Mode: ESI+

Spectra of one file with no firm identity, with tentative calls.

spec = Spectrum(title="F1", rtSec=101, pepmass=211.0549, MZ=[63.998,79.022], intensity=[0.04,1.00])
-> Candidate ion formulas, none certain: C7H16O3PS+, score 0.24.

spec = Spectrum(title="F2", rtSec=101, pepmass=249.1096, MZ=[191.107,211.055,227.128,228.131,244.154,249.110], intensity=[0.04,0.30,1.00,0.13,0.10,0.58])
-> The ion is C12H18NaO4+. This ion alone may not settle the call. Much of the strong signal is not assigned to this ion.

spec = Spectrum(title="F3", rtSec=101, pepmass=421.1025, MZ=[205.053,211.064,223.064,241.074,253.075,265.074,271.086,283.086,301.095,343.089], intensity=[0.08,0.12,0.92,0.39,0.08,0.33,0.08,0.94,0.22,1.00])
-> Candidate ion formulas, none certain: C14H21N4O9S+, score 0.30.
